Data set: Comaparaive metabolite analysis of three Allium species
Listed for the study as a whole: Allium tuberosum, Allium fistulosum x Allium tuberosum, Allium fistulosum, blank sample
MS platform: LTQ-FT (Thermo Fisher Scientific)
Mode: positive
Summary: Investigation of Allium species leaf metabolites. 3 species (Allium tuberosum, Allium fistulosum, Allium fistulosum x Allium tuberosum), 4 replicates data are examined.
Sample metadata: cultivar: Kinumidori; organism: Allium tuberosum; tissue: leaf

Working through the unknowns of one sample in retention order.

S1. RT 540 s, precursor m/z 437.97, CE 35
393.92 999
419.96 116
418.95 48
Reads as inorganic or metal-containing ion. This scan alone may not settle the call.

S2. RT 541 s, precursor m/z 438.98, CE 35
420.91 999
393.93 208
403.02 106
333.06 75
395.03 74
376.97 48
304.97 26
Reads as inorganic or metal-containing ion.

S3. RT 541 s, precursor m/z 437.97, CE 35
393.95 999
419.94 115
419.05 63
Reads as inorganic or metal-containing ion. This scan alone may not settle the call.

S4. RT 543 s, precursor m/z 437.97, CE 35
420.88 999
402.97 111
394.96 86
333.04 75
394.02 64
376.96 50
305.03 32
Reads as inorganic or metal-containing ion. This scan alone may not settle the call.

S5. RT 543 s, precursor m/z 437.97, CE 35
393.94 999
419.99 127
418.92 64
Reads as inorganic or metal-containing ion. This scan alone may not settle the call.

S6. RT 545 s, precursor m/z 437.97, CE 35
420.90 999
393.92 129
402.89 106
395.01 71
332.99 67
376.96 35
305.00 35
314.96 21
Reads as inorganic or metal-containing ion. This scan alone may not settle the call.

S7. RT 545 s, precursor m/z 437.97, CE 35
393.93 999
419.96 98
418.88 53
Reads as inorganic or metal-containing ion. This scan alone may not settle the call.

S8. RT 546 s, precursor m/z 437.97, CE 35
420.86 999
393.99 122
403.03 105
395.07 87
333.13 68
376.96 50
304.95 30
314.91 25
Reads as inorganic or metal-containing ion.

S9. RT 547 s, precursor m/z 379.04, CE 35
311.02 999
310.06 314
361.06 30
Reads as inorganic or metal-containing ion. This scan alone may not settle the call.

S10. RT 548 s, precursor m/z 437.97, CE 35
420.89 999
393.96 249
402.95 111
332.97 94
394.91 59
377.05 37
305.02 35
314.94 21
Reads as inorganic or metal-containing ion.

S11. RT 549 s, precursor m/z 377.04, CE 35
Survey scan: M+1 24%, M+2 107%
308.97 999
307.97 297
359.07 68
Reads as inorganic or metal-containing ion.

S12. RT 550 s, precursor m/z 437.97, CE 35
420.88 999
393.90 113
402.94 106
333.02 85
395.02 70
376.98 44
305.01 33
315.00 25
Reads as inorganic or metal-containing ion.

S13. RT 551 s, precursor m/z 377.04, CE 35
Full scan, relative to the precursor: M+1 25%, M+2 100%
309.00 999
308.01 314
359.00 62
Reads as inorganic or metal-containing ion. This scan alone may not settle the call.

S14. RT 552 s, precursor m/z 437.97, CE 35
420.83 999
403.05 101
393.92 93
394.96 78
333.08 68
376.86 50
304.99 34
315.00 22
Reads as inorganic or metal-containing ion.

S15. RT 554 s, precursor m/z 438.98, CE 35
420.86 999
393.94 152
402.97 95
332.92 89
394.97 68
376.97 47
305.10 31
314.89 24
Reads as inorganic or metal-containing ion. This scan alone may not settle the call.

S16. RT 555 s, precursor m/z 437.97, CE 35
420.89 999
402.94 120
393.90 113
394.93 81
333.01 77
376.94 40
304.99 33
Reads as inorganic or metal-containing ion. This scan alone may not settle the call.

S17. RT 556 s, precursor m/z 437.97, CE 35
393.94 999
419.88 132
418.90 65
Reads as inorganic or metal-containing ion.

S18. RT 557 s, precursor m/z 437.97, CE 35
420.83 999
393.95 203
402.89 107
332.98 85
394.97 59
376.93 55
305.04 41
Reads as inorganic or metal-containing ion.

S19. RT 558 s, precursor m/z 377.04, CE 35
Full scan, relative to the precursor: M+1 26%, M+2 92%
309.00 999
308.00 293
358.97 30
Reads as inorganic or metal-containing ion. This scan alone may not settle the call.

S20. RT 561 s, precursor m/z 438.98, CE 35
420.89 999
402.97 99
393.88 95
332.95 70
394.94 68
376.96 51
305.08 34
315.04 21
Reads as inorganic or metal-containing ion. This scan alone may not settle the call.

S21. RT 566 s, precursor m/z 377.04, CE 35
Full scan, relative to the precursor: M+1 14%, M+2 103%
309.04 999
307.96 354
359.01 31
Reads as inorganic or metal-containing ion. This scan alone may not settle the call.

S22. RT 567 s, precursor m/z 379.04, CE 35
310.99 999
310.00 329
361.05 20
Reads as inorganic or metal-containing ion. This scan alone may not settle the call.

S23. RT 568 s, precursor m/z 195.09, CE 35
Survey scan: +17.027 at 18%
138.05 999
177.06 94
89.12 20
Best ion formula, uncertain: C8H11N4O2+. This scan alone may not settle the call.

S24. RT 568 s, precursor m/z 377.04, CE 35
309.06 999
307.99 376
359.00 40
Reads as inorganic or metal-containing ion. This scan alone may not settle the call.

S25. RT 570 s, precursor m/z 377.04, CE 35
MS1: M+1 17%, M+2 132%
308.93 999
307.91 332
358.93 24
Reads as inorganic or metal-containing ion.
